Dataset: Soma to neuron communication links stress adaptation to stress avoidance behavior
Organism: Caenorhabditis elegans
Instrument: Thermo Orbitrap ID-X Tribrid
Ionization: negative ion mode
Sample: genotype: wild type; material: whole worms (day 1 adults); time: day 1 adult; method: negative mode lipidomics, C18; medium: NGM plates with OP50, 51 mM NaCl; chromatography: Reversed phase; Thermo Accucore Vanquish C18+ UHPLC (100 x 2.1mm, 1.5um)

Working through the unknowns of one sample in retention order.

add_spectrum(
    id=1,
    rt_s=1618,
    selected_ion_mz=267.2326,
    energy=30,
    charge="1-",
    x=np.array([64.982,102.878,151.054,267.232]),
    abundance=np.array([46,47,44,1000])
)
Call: Composition C17H31O2-; not identified further. This scan alone may not settle the call.

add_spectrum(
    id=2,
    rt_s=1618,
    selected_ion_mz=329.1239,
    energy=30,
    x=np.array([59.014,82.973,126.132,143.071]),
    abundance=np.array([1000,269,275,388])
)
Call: Composition C15H21O8-; not identified further. This scan alone may not settle the call. The spectrum may be mixed.
Peak assignments: m/z 143.071 C7H11O3-; m/z 59.014 C2H3O2-

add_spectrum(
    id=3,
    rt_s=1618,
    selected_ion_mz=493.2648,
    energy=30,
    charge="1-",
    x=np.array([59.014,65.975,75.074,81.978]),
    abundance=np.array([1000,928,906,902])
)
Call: Best ion formula, uncertain: C23H41O11-. This ion alone may not settle the call. Some main peaks are unassigned, so the spectrum may be mixed. The spectrum may be mixed.

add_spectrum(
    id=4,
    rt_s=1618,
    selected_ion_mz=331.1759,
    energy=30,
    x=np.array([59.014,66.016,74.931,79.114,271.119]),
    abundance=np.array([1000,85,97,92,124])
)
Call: Best ion formula, uncertain: C16H27O7-. The spectrum may be mixed.
Peak assignments: m/z 271.119 C13H19O6- (C3H8O lost); m/z 59.014 C2H3O2-

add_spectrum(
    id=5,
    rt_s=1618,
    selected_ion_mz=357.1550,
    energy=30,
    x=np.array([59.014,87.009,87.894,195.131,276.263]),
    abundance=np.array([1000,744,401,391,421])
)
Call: Best ion formula, uncertain: C17H25O8-. The spectrum may be mixed.
Peak assignments: m/z 87.009 C3H3O3-; m/z 59.014 C2H3O2-

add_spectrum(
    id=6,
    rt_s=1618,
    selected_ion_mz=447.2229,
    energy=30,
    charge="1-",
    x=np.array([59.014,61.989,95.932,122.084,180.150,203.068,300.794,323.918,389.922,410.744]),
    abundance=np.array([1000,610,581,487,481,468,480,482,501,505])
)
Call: Best ion formula, uncertain: C21H35O10-. Some main peaks are unassigned, so the spectrum may be mixed. The spectrum may be mixed.

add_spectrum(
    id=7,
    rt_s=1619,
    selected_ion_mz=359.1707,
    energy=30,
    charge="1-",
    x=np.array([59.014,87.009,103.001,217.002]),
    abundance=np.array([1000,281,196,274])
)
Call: Best ion formula, uncertain: C17H27O8-. The spectrum may be mixed.
Peak assignments: m/z 87.009 C3H3O3-; m/z 59.014 C2H3O2-

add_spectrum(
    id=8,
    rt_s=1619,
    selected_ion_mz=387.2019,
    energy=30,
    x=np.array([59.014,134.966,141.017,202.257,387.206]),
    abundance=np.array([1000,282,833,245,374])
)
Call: Best ion formula, uncertain: C19H31O8-. The spectrum may be mixed.
